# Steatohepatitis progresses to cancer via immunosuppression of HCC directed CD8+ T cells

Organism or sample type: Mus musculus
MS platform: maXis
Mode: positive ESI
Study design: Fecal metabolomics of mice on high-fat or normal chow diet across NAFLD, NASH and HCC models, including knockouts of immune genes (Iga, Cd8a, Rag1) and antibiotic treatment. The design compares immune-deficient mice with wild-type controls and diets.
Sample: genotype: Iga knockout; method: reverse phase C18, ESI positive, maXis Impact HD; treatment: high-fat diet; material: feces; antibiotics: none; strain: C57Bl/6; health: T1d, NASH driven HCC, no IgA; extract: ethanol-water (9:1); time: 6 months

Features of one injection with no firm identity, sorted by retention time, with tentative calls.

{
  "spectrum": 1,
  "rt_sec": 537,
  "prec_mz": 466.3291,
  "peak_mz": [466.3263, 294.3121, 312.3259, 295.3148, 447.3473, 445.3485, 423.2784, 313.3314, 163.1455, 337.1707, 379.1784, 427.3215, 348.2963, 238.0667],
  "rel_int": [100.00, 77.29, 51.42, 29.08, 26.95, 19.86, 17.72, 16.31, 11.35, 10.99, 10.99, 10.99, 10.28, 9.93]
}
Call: Best ion formula, uncertain: C23H49NO6P+. This scan alone may not settle the call.

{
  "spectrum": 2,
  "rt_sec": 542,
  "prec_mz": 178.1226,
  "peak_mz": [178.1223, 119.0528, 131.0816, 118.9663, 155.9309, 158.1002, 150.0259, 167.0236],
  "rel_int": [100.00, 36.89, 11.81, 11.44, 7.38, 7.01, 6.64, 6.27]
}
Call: Composition C11H16NO+; not identified further. This scan alone may not settle the call.

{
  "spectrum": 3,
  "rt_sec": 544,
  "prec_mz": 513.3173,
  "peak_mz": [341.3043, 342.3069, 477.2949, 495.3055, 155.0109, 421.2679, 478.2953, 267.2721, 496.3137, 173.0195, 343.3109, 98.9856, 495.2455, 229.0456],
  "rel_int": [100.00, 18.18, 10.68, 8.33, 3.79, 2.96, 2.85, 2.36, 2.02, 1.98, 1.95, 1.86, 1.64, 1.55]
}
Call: Likely the lipid LPG 18:0 (C24H49O9P, [M+H]+).
Peaks:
  341.3043 C21H41O3+
  477.2949 C24H46O7P+ (2 H2O lost)
  495.3055 C24H48O8P+ (H2O lost)

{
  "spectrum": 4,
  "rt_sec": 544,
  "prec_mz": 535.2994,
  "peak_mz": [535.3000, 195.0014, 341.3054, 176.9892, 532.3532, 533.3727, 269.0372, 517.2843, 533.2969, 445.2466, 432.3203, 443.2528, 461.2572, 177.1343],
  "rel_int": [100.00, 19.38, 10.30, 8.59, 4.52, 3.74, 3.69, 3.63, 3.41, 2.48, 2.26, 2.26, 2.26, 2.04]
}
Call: Best ion formula, uncertain: C24H49NaO9P+.

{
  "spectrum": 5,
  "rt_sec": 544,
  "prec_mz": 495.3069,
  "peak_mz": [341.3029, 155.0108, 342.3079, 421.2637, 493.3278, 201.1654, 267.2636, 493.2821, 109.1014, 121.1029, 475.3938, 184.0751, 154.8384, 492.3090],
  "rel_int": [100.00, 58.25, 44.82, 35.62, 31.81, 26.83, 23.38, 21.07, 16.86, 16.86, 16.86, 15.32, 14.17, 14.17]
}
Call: Best ion formula, uncertain: C24H48O8P+. This scan alone may not settle the call.

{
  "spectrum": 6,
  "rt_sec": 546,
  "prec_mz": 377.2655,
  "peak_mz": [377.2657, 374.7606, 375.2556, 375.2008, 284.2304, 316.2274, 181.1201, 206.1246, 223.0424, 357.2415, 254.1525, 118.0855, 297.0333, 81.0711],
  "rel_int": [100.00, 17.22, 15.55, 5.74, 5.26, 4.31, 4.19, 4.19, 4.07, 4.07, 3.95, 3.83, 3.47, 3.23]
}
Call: Best ion formula, uncertain: C21H38NaO4+. This scan alone may not settle the call.

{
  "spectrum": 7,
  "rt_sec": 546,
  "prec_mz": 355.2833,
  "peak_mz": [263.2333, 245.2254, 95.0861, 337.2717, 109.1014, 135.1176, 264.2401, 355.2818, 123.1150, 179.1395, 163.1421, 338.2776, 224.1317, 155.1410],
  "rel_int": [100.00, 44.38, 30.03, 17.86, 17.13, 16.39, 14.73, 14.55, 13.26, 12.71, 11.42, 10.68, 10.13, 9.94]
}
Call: Composition C21H39O4+; not identified further. Some main peaks are unassigned, so the spectrum may be mixed.

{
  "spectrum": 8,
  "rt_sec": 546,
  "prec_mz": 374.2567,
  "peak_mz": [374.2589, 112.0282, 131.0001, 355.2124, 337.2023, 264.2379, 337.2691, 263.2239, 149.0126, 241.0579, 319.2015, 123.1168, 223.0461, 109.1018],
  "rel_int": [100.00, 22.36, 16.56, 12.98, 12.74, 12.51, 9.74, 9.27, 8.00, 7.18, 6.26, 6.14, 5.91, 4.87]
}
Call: By mass alone: 123.1168 C9H15+, 109.1018 C8H13+.

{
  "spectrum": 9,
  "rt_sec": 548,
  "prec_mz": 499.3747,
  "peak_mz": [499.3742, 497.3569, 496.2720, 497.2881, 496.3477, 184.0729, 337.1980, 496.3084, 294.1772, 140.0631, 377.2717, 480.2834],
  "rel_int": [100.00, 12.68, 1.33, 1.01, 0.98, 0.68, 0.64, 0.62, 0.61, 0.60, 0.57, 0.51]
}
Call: Best ion formula, uncertain: C30H52NaO4+. This scan alone may not settle the call.

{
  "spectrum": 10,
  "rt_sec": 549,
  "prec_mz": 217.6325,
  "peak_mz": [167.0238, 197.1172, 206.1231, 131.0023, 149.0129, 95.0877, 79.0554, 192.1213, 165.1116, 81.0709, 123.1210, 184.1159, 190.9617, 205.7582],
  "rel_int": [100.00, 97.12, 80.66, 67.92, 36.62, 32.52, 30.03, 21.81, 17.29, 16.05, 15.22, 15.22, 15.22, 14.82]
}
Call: No confident match or formula.

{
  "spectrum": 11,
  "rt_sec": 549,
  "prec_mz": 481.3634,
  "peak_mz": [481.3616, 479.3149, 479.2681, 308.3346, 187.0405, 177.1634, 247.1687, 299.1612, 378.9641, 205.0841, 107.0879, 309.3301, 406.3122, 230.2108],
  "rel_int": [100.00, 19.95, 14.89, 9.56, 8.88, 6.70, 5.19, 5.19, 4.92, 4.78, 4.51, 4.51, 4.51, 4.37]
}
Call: No confident match or formula.

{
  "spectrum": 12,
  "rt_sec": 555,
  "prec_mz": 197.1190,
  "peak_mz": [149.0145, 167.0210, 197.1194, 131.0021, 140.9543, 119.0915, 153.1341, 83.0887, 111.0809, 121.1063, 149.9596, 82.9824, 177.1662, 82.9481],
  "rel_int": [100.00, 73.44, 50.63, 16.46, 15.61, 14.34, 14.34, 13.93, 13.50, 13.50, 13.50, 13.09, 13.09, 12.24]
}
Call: By mass alone: 111.0809 C7H11O+.

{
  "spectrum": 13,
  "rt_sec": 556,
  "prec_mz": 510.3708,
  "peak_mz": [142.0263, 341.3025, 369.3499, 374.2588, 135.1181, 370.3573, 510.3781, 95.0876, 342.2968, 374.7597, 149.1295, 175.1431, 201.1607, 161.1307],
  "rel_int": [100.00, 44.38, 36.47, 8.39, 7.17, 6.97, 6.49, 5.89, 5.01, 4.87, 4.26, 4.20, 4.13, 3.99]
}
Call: [M+H]+ of C29H52NO4P; a weak lead is CC(C)CCCC(C)C1CCC2C3CC=C4CC(OP(=O)(O)OCCN)CCC4(C)C3CCC12C or something close to it. This scan alone may not settle the call.
Possible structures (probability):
  19% CC(C)CCCC(C)C1CCC2C3CC=C4CC(OP(=O)(O)OCCN)CCC4(C)C3CCC12C as [M+H]+
  4% CC(C)CCCC(C)C1CCC2C3CC=C4CC(OP5(=O)OCCO5)CCC4(C)C3CCC12C as [M+NH4]+
  77% other
Peaks:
  142.0263 C2H9NO4P+
  369.3499 C27H45+

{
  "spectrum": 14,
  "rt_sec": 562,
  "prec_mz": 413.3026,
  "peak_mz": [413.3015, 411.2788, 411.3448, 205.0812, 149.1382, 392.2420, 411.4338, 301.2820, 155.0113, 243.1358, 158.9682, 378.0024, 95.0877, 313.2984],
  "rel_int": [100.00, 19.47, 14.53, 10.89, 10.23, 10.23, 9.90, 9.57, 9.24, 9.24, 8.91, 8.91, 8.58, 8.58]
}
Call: Best ion formula, uncertain: C25H42NaO3+. This ion alone may not settle the call.

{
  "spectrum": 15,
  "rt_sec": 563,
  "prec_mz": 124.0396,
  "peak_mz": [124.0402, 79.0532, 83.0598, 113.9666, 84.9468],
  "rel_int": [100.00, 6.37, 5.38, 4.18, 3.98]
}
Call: Best ion formula, uncertain: C6H6NO2+. This scan alone may not settle the call.

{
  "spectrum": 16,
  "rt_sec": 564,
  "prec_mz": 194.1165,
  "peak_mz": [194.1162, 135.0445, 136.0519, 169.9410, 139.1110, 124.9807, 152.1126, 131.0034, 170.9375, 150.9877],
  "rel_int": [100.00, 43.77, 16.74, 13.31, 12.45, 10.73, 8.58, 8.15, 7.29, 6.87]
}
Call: Best ion formula, uncertain: C11H16NO2+.
Peaks:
  135.0445 C8H7O2+ (C3H9N lost)
  136.0519 C8H8O2+•
  139.1110 C9H15O+ (C2HNO lost)
  194.1162 precursor

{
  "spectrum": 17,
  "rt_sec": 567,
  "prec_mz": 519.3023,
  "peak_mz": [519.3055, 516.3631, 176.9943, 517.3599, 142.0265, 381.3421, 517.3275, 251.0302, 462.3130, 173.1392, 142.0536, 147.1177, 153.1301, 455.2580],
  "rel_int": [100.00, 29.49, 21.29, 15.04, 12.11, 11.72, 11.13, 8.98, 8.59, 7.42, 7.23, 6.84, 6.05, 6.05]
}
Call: Best ion formula, uncertain: C24H49NaO8P+. This ion alone may not settle the call.

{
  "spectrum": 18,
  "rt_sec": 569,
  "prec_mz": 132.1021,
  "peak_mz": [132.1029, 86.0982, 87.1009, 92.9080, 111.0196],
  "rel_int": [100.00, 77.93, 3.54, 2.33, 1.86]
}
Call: Composition C6H14NO2+; not identified further. This scan alone may not settle the call.

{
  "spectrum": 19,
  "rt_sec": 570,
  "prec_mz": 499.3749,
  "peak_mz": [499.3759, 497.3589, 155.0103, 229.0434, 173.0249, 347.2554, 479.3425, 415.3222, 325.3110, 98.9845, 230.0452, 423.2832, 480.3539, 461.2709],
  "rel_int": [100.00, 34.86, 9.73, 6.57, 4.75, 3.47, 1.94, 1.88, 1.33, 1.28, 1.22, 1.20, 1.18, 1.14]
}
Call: Best ion formula, uncertain: C30H52NaO4+.

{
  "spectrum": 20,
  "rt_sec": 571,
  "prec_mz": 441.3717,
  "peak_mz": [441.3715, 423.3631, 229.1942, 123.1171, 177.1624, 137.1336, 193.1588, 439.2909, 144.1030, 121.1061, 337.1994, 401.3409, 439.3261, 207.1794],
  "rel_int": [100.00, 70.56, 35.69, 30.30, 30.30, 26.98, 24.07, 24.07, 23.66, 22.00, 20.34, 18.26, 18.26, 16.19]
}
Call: Ion C30H49O2+, likely [M+H]+ of C30H48O2; structure open.

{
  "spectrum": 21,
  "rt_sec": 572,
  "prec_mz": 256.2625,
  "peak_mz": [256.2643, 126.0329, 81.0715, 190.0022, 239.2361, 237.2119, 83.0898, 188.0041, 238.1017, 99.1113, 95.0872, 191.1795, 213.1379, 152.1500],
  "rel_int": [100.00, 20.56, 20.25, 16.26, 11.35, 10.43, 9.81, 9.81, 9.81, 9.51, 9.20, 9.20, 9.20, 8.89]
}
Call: Best ion formula, uncertain: C16H34NO+. This scan alone may not settle the call.

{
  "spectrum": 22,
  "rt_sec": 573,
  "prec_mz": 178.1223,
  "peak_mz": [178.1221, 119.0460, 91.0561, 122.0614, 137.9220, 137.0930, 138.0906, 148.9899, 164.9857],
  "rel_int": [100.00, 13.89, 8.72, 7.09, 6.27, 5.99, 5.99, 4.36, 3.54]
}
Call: Best ion formula, uncertain: C11H16NO+.

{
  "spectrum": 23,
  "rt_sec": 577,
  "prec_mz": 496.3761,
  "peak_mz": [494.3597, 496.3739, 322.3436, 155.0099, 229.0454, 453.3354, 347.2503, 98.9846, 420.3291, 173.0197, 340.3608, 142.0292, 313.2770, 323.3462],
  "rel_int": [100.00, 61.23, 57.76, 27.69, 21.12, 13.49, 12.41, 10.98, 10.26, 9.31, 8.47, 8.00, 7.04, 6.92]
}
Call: Best ion formula, uncertain: C25H55NO6P+. This scan alone may not settle the call.

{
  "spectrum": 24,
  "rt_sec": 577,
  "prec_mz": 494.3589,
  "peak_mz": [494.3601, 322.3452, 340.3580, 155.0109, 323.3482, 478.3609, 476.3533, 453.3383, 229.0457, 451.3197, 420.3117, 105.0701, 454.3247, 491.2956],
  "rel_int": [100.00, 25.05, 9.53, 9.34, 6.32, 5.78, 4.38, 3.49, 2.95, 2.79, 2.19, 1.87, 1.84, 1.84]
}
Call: Likely the lipid LPE O-20:1 (C25H52NO6P, [M+H]+).
Peaks:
  105.0701 C8H9+
  155.0109 C3H8O5P+
  322.3452 C22H44N+
  340.3580 C22H46NO+
  451.3197 C23H48O6P+ (C2H5N lost)
  494.3601 precursor

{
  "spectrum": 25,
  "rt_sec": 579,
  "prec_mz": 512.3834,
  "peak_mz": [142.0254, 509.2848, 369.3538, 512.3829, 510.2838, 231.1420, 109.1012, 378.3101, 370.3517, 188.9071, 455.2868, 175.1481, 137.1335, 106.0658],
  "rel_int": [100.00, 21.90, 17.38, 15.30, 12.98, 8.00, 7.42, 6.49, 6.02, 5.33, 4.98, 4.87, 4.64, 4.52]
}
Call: Best ion formula, uncertain: C29H55NO4P+. This scan alone may not settle the call.

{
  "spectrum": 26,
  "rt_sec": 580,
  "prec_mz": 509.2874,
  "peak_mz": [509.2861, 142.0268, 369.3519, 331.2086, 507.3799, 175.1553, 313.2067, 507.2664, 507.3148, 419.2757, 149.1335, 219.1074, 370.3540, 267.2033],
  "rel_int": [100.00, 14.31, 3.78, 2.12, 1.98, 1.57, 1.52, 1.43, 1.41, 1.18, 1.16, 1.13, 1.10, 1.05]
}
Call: Best ion formula, uncertain: C29H42NaO6+. This ion alone may not settle the call.
Peaks:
  142.0268 C6H6O4+•
  149.1335 C11H17+
  331.2086 C15H32NaO6+
  509.2861 precursor

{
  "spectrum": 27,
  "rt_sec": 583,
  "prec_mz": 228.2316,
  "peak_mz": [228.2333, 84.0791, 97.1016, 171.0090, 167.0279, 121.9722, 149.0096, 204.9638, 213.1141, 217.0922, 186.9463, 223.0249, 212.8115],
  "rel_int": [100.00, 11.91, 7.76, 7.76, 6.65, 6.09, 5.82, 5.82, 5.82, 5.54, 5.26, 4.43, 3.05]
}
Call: Best ion formula, uncertain: C14H30NO+.

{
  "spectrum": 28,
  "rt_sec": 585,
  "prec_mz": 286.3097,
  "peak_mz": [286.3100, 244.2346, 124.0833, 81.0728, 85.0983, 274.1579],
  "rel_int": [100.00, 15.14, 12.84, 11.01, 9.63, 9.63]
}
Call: Best ion formula, uncertain: C18H40NO+. This scan alone may not settle the call.

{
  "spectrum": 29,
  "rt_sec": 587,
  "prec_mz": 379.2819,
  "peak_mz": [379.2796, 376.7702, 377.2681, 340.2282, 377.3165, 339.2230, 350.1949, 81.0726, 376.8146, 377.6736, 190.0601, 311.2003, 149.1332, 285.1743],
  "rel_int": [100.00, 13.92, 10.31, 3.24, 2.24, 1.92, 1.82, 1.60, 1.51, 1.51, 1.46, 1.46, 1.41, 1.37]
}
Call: Best ion formula, uncertain: C21H40NaO4+. This scan alone may not settle the call.
